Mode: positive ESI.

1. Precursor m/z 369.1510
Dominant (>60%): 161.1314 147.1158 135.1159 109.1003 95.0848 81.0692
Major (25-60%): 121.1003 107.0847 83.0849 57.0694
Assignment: Low-mass fragments fit 161.1314 C12H17+, 147.1158 C11H15+, 135.1159 C10H15+, 121.1003 C9H13+, 109.1003 C8H13+, 107.0847 C8H11+, 95.0848 C7H11+, 83.0849 C6H11+, 81.0692 C6H9+, 57.0694 C4H9+. Tentative formulas, best first: C16H26NaO8+ (score 0.14, explains 100%). Eluted at 10.2 min.

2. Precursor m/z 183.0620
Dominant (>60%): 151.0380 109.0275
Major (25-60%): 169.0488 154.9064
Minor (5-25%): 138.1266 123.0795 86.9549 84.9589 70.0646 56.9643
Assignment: Low-mass fragments fit 109.0275 C6H5O2+. Eluted at 10.2 min.

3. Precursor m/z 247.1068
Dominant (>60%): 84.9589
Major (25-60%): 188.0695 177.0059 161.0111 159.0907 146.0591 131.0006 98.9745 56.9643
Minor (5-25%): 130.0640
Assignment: Likely calcium adduct ion: CaC7H19N4O3+. Eluted at 10.5 min.

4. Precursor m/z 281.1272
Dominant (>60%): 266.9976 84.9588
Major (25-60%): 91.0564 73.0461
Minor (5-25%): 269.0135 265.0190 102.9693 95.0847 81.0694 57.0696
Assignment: Likely calcium adduct ion: CaC11H21N4O2+. Eluted at 10.7 min.

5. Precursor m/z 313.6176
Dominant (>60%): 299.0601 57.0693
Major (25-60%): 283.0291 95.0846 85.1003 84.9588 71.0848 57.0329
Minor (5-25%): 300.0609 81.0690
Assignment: Low-mass fragments fit 95.0846 C7H11+, 85.1003 C6H13+, 81.0690 C6H9+, 71.0848 C5H11+, 57.0693 C4H9+, 57.0329 C3H5O+. Eluted at 10.7 min.

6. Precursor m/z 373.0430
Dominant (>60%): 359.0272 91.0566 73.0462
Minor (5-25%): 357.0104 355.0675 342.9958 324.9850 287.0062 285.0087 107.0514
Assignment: Reads as siloxane background ion. Eluted at 10.9 min.

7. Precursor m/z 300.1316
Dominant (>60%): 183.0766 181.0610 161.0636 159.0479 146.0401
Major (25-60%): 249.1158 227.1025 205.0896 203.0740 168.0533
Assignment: Unassigned. Eluted at 11.1 min.

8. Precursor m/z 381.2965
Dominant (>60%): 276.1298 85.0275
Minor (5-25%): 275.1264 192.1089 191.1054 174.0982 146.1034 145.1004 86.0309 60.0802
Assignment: Composition C21H42NaO4+; not identified further. Another ion of the same compound would help confirm this. Eluted at 11.2 min.

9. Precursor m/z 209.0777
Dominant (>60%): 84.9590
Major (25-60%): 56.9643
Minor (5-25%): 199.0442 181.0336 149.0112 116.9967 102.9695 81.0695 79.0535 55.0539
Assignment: Tentative composition C9H14NaO4+. Another ion of the same compound would help confirm this. Some main peaks are unassigned, so the spectrum may be mixed. Eluted at 11.3 min.

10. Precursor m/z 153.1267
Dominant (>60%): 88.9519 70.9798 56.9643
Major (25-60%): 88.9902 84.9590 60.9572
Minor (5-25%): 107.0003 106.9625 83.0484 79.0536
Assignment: Ion C10H17O+, likely [M+H]+ of C10H16O; structure open. Some main peaks are unassigned, so the spectrum may be mixed. Eluted at 11.3 min.

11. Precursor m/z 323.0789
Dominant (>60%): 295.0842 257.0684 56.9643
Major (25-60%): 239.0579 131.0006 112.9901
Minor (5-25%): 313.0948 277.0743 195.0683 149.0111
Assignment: Likely calcium adduct ion: CaC14H19O6+. Eluted at 11.5 min.

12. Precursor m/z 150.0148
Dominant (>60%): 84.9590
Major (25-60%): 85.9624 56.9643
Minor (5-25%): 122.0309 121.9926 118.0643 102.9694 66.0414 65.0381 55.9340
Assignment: No annotation. Eluted at 11.6 min.

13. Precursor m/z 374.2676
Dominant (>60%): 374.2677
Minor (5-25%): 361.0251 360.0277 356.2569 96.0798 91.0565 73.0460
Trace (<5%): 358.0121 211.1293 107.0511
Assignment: Precursor loses H2O to 356.2569. Low-mass fragments fit 96.0798 C6H10N+. Eluted at 11.7 min.

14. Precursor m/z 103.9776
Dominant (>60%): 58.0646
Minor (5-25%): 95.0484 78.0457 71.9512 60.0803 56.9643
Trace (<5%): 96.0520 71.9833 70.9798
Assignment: Precursor loses CH4O to 71.9512. Eluted at 11.7 min.

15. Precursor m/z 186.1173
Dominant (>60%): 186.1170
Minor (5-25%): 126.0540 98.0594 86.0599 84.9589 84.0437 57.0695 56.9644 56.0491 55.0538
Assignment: Unknown. Eluted at 11.8 min.

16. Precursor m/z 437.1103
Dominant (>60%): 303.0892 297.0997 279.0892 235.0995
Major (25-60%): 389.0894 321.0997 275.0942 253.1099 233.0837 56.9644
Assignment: Reads as metal adduct ion. Eluted at 11.9 min.

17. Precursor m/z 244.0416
Dominant (>60%): 108.0435 [C6H6NO+]
Major (25-60%): 199.0440 [C12H9NS+•] 80.0488 [C5H6N+]
Minor (5-25%): 198.0361 [C12H8NS+ (CH2O2 lost)] 196.0748 [C13H10NO+ (OS lost)] 195.0678 167.0723 84.9592
Trace (<5%): 230.0013 137.0042 [C7H5OS+]
Assignment: Ion C13H10NO2S+, likely [M+H]+ of C13H9NO2S; structure open. Eluted at 11.9 min.

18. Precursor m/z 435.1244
Dominant (>60%): 435.1245 [precursor] 417.1140 259.0927 [C13H16NaO4+]
Major (25-60%): 119.0094 [C5H4NaO2+] 107.9659
Minor (5-25%): 406.2188 205.0500 118.9705 98.9834 80.9472
Assignment: Composition C19H24NaO10+; not identified further. Likely class: Organooxygen compounds. Eluted at 11.9 min.

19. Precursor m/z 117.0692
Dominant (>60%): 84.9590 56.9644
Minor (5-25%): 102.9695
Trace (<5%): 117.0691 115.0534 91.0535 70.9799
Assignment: Tentative composition C9H9+. This spectrum alone may not be enough to confirm it. Some main peaks are unassigned, so the spectrum may be mixed. Eluted at 12.0 min.

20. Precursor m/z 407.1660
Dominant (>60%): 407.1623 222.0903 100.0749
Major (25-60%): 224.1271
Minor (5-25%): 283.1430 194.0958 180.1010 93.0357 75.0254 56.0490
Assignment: Low-mass fragments fit 100.0749 C5H10NO+, 56.0490 C3H6N+. Eluted at 12.2 min.

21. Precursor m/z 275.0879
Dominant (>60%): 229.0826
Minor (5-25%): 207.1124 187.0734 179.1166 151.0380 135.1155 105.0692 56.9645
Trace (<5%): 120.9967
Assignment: Precursor loses CH2O2 to 229.0826. Tentative formulas, best first: C8H20O8P+ (score 0.54, explains 47%); C13H16NaO5+ (score 0.18, explains 62%). Top candidate: [M+H]+ of C8H19O8P. If C8H20O8P+: fragments: 229.0826 C7H18O6P+, 151.0380 C8H7O3+, 105.0692 C8H9+. Eluted at 12.2 min.

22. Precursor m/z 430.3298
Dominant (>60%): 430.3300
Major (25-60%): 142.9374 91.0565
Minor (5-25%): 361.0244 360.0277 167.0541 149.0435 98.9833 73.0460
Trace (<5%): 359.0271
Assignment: Low-mass fragments fit 149.0435 C5H9O5+. Eluted at 12.2 min.

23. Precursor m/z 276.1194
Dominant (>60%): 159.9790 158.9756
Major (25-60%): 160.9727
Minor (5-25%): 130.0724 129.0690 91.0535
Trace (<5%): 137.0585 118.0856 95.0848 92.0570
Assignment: Tentative composition C13H19NNaO4+. Another ion of the same compound would help confirm this. Some main peaks are unassigned, so the spectrum may be mixed. Eluted at 12.3 min.

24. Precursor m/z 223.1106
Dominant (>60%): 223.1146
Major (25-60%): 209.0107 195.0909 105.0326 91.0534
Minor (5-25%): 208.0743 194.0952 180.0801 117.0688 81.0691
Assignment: Low-mass fragments fit 117.0688 C9H9+, 91.0534 C7H7+. Commonly read as 91.0534 (benzyl or tropylium), though other structures fit. Eluted at 12.3 min.

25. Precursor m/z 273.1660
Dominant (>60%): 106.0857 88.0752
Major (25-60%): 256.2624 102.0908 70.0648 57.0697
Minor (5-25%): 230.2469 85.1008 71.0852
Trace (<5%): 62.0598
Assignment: Low-mass fragments fit 106.0857 C4H12NO2+, 85.1008 C6H13+, 71.0852 C5H11+, 70.0648 C4H8N+, 57.0697 C4H9+. Commonly read as 70.0648 (proline immonium), though other structures fit. Eluted at 12.4 min.

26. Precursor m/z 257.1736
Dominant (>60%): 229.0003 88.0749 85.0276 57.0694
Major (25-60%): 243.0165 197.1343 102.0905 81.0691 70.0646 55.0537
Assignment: Low-mass fragments fit 85.0276 C4H5O2+, 81.0691 C6H9+, 70.0646 C4H8N+, 57.0694 C4H9+, 55.0537 C4H7+. Commonly read as 70.0646 (proline immonium), though other structures fit. Eluted at 12.4 min.

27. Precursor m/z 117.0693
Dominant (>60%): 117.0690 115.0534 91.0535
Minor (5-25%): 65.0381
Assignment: Composition C9H9+; not identified further. Eluted at 12.4 min.

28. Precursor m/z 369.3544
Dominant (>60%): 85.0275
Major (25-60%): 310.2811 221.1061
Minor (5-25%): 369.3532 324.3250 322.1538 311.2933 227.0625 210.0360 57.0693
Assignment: Tentative composition C23H46NO2+. What was isolated is the M+1 isotope of that ion. Eluted at 12.5 min.

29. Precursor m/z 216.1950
Dominant (>60%): 156.0797 55.0538 [C4H7+]
Major (25-60%): 97.1003 [C7H13+] 83.0847 [C6H11+] 69.0692 [C5H9+] 57.0694 [C4H9+]
Minor (5-25%): 123.0229 97.0638 [C6H9O+] 95.0847 [C7H11+] 81.0691 [C6H9+]
Assignment: Composition C12H26NO2+; not identified further. Another ion of the same compound would help confirm this. Eluted at 12.5 min.

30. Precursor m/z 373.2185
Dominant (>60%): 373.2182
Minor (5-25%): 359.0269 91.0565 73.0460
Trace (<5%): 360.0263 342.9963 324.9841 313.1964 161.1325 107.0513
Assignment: Reads as siloxane background ion. Eluted at 12.5 min.

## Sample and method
Organism or sample type: Homo sapiens
MS platform: Orbitrap Fusion Lumos
Group: suite 2 material A
Method: C18 HSS T3, positive mode
Extract: cold ethanol protein precipitation
Material: plasma (NIST RM 8231 suite)
Title: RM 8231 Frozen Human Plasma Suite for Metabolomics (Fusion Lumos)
